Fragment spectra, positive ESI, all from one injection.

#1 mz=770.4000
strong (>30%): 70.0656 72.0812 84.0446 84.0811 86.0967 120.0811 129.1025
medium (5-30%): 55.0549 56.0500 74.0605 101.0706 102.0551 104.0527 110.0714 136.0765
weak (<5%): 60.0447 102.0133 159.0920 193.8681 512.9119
By mass alone: 136.0765 C8H10NO+, 129.1025 C6H13N2O+, 120.0811 C8H10N+, 110.0714 C5H8N3+, 102.0551 C4H8NO2+, 101.0706 C4H9N2O+, 86.0967 C5H12N+, 84.0811 C5H10N+, 84.0446 C4H6NO+, 74.0605 C3H8NO+, 72.0812 C4H10N+, 70.0656 C4H8N+, 56.0500 C3H6N+, 55.0549 C4H7+. Retention 5.5 min.

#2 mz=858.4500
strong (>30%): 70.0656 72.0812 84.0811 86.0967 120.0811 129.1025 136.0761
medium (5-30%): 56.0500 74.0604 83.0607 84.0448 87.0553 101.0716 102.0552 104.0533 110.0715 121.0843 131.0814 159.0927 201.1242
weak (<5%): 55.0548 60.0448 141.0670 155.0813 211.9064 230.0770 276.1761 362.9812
By mass alone: 159.0927 C10H11N2+, 136.0761 C8H10NO+, 131.0814 C5H11N2O2+, 129.1025 C6H13N2O+, 120.0811 C8H10N+, 110.0715 C5H8N3+, 102.0552 C4H8NO2+, 101.0716 C4H9N2O+, 87.0553 C3H7N2O+, 86.0967 C5H12N+, 84.0811 C5H10N+, 84.0448 C4H6NO+, 83.0607 C4H7N2+, 74.0604 C3H8NO+, 72.0812 C4H10N+, 70.0656 C4H8N+, 56.0500 C3H6N+. Retention 4.1 min.

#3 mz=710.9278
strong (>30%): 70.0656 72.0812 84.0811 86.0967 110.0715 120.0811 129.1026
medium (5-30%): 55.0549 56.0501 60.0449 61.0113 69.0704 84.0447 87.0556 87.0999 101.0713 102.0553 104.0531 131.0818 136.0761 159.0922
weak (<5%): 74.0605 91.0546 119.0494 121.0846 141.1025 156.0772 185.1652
By mass alone: 159.0922 C10H11N2+, 136.0761 C8H10NO+, 131.0818 C5H11N2O2+, 129.1026 C6H13N2O+, 120.0811 C8H10N+, 110.0715 C5H8N3+, 102.0553 C4H8NO2+, 101.0713 C4H9N2O+, 87.0556 C3H7N2O+, 86.0967 C5H12N+, 84.0811 C5H10N+, 84.0447 C4H6NO+, 72.0812 C4H10N+, 70.0656 C4H8N+, 69.0704 C5H9+, 60.0449 C2H6NO+, 56.0501 C3H6N+, 55.0549 C4H7+. Retention 4.7 min.

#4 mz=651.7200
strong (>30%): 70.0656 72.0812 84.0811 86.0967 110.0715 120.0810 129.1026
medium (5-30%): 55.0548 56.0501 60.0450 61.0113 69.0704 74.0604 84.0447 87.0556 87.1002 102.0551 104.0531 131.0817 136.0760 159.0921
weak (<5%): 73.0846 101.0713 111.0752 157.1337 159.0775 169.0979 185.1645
By mass alone: 159.0921 C10H11N2+, 136.0760 C8H10NO+, 131.0817 C5H11N2O2+, 129.1026 C6H13N2O+, 120.0810 C8H10N+, 110.0715 C5H8N3+, 102.0551 C4H8NO2+, 87.0556 C3H7N2O+, 86.0967 C5H12N+, 84.0811 C5H10N+, 84.0447 C4H6NO+, 74.0604 C3H8NO+, 72.0812 C4H10N+, 70.0656 C4H8N+, 69.0704 C5H9+, 60.0450 C2H6NO+, 56.0501 C3H6N+, 55.0548 C4H7+. Retention 4.8 min.

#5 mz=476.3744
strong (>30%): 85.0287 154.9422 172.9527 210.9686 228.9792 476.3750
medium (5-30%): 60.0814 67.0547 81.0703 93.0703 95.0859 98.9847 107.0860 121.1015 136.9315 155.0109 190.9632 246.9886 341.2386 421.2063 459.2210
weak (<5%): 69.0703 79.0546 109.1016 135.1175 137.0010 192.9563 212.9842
Best ion formula, uncertain: C29H50NO4+. Some main peaks are unassigned, so the spectrum may be mixed. Retention 6.8 min.

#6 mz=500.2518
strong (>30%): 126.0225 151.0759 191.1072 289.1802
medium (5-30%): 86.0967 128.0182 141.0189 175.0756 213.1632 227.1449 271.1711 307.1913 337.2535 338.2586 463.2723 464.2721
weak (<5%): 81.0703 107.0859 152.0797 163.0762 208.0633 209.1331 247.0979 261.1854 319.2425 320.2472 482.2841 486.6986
Best ion formula, uncertain: C24H38NO10+. Retention 4.3 min.
Annotated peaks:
  307.1913: C18H27O4+
  289.1802: C18H25O3+
  261.1854: C17H25O2+
  209.1331: C16H17+
  191.1072: C12H15O2+
  175.0756: C11H11O2+
  151.0759: C9H11O2+
  141.0189: C6H5O4+
  107.0859: C8H11+

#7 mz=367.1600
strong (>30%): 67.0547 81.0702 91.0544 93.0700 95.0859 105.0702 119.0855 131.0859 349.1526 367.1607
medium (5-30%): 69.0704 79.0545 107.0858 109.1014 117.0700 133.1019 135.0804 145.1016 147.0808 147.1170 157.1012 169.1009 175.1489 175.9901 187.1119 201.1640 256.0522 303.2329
By mass alone: 157.1012 C12H13+, 147.1170 C11H15+, 145.1016 C11H13+, 135.0804 C9H11O+, 133.1019 C10H13+, 131.0859 C10H11+, 119.0855 C9H11+, 117.0700 C9H9+, 109.1014 C8H13+, 107.0858 C8H11+, 105.0702 C8H9+, 95.0859 C7H11+, 93.0700 C7H9+, 91.0544 C7H7+, 81.0702 C6H9+, 79.0545 C6H7+, 69.0704 C5H9+, 67.0547 C5H7+. Retention 7.8 min.

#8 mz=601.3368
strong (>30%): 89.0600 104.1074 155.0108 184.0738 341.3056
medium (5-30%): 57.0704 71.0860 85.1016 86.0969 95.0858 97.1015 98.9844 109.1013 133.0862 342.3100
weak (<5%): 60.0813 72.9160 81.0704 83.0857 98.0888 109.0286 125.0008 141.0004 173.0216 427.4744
By mass alone: 133.0862 C6H13O3+, 109.1013 C8H13+, 104.1074 C5H14NO+, 97.1015 C7H13+, 95.0858 C7H11+, 89.0600 C4H9O2+, 86.0969 C5H12N+, 85.1016 C6H13+, 71.0860 C5H11+, 57.0704 C4H9+. Retention 7.0 min.

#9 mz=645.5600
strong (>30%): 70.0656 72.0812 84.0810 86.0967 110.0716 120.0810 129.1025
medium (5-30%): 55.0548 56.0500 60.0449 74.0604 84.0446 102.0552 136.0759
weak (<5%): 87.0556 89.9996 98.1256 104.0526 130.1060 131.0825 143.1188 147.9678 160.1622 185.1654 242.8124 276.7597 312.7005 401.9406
By mass alone: 136.0759 C8H10NO+, 129.1025 C6H13N2O+, 120.0810 C8H10N+, 110.0716 C5H8N3+, 102.0552 C4H8NO2+, 86.0967 C5H12N+, 84.0810 C5H10N+, 84.0446 C4H6NO+, 74.0604 C3H8NO+, 72.0812 C4H10N+, 70.0656 C4H8N+, 60.0449 C2H6NO+, 56.0500 C3H6N+, 55.0548 C4H7+. Retention 4.7 min.

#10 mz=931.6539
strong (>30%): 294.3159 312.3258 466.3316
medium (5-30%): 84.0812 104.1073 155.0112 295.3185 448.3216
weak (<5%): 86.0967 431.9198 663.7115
Best ion formula, uncertain: C46H97N2O12P2+. Retention 7.0 min.
Annotated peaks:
  663.7115: C44H91N2O+
  448.3216: C30H42NO2+
  312.3258: C20H42NO+
  294.3159: C20H40N+
  155.0112: C3H8O5P+
  104.1073: C5H14NO+
  84.0812: C5H10N+

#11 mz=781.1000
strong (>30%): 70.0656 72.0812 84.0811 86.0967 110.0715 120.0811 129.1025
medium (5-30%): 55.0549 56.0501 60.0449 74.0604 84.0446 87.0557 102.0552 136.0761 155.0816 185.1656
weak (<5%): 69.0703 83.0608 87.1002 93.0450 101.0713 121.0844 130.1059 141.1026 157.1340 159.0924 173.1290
By mass alone: 155.0816 C7H11N2O2+, 136.0761 C8H10NO+, 129.1025 C6H13N2O+, 120.0811 C8H10N+, 110.0715 C5H8N3+, 102.0552 C4H8NO2+, 87.0557 C3H7N2O+, 86.0967 C5H12N+, 84.0811 C5H10N+, 84.0446 C4H6NO+, 74.0604 C3H8NO+, 72.0812 C4H10N+, 70.0656 C4H8N+, 60.0449 C2H6NO+, 56.0501 C3H6N+, 55.0549 C4H7+. Retention 4.5 min.

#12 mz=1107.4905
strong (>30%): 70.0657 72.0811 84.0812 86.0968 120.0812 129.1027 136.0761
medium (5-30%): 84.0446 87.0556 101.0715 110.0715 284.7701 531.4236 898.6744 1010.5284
By mass alone: 136.0761 C8H10NO+, 129.1027 C6H13N2O+, 120.0812 C8H10N+, 110.0715 C5H8N3+, 101.0715 C4H9N2O+, 87.0556 C3H7N2O+, 86.0968 C5H12N+, 84.0812 C5H10N+, 84.0446 C4H6NO+, 72.0811 C4H10N+, 70.0657 C4H8N+. Retention 4.2 min.

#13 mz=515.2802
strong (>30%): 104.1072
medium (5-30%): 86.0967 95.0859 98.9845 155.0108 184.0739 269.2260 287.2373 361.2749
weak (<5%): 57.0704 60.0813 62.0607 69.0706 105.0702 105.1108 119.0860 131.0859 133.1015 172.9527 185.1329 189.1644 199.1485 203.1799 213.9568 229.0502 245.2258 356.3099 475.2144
By mass alone: 104.1072 C5H14NO+, 95.0859 C7H11+, 86.0967 C5H12N+. Retention 6.3 min.

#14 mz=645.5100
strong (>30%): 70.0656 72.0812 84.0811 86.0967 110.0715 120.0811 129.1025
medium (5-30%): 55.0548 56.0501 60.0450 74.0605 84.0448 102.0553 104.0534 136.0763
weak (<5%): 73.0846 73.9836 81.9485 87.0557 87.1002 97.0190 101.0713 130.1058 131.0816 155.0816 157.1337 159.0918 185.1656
By mass alone: 136.0763 C8H10NO+, 129.1025 C6H13N2O+, 120.0811 C8H10N+, 110.0715 C5H8N3+, 102.0553 C4H8NO2+, 86.0967 C5H12N+, 84.0811 C5H10N+, 84.0448 C4H6NO+, 74.0605 C3H8NO+, 72.0812 C4H10N+, 70.0656 C4H8N+, 60.0450 C2H6NO+, 56.0501 C3H6N+, 55.0548 C4H7+. Retention 4.6 min.

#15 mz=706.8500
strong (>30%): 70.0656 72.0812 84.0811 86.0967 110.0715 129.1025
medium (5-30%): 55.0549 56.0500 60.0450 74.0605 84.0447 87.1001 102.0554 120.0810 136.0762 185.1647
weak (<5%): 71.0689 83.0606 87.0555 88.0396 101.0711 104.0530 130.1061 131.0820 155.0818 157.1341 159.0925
By mass alone: 136.0762 C8H10NO+, 129.1025 C6H13N2O+, 120.0810 C8H10N+, 110.0715 C5H8N3+, 102.0554 C4H8NO2+, 86.0967 C5H12N+, 84.0811 C5H10N+, 84.0447 C4H6NO+, 74.0605 C3H8NO+, 72.0812 C4H10N+, 70.0656 C4H8N+, 60.0450 C2H6NO+, 56.0500 C3H6N+, 55.0549 C4H7+. Retention 4.7 min.

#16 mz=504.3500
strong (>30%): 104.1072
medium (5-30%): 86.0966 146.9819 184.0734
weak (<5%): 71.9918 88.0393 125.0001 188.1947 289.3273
By mass alone: 104.1072 C5H14NO+, 86.0966 C5H12N+. Retention 5.8 min.

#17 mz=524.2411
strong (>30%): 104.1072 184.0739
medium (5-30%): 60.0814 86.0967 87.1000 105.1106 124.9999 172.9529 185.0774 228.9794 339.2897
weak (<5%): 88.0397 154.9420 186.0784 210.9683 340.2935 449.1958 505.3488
By mass alone: 104.1072 C5H14NO+, 86.0967 C5H12N+, 60.0814 C3H10N+. Retention 6.6 min.

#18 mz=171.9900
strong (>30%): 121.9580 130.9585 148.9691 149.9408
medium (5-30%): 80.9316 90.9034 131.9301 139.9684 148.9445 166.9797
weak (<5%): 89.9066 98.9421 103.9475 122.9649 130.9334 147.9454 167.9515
Likely inorganic or metal-containing ion. Retention 11.9 min.

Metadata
Organism or sample type: Mus musculus
Mass spectrometer: Q Exactive
Extract: methanol-water (1:1)
Method: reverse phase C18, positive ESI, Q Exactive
Title: ABX 3D Mouse Plates 1-16
Keywords: 3DMouse
